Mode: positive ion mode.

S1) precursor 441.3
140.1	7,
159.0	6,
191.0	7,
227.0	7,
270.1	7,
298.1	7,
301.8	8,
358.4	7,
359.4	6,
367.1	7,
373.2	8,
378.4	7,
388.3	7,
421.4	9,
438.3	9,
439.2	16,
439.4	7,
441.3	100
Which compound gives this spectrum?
Tentative composition C26H42NaO4+. May be an in-source fragment. Retention time: 1130 s.

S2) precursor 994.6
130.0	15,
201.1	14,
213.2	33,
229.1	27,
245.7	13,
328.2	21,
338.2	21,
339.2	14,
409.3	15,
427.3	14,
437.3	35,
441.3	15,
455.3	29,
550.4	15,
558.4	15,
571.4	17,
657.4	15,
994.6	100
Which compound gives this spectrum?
Tentative composition C50H88N7O13+. Retention time: 1075 s.
Structure candidates for C50H87N7O13 [M+H]+, most likely first: 0.10 CCCCCCCCCC1CC(=O)NC(CCC(=O)O)C(=O)NC(CC(C)C)C(=O)NC(CC(C)C)C(=O)NC(C(C)C)C(=O)NC(CC(=O)O)C(=O)NC(CC(C)C)C(=O)NC(CC(C)C)C(=O)O1 | 0.08 Lipopeptide NO, CC(C)CCCCCCC1CC(=O)NC(CCC(=O)O)C(=O)NC(CC(C)C)C(=O)NC(CC(C)C)C(=O)NC(C(C)C)C(=O)NC(CC(=O)O)C(=O)NC(CC(C)C)C(=O)NC(CC(C)C)C(=O)O1 | 0.04 CCC(C)CCCCCCC1CC(=O)NC(CCC(=O)O)C(=O)NC(CC(C)C)C(=O)NC(CC(C)C)C(=O)NC(C(C)C)C(=O)NC(CC(=O)O)C(=O)NC(CC(C)C)C(=O)NC(C(C)C)C(=O)O1 | 0.78 other

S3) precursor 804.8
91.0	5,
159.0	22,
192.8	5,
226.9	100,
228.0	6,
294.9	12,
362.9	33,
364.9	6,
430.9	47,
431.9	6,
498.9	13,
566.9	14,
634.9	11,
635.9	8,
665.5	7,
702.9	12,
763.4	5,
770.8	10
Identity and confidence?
Probably not a sample metabolite as such: salt cluster ion, C11H9O19F6Na9K+. Retention time: 1201 s.

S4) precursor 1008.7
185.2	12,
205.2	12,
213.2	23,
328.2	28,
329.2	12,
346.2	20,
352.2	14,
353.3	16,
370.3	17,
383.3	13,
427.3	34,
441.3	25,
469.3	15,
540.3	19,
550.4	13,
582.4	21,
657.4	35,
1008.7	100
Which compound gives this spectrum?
Tentative composition C51H90N7O13+. Retention time: 1115 s.

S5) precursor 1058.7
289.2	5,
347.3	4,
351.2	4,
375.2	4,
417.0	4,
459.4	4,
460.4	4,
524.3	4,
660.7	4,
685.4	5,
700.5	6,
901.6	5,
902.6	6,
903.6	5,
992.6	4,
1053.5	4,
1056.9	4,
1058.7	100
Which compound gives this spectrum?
Tentative composition C53H93N7NaO13+. Another ion of the same compound would help confirm this. Retention time: 1175 s.

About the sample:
Organism listed for the study: Microbial and fungal isolates from lichen
Instrument: maXis
Sample: material: agar culture extract
Data set: Lichen isolates
Repository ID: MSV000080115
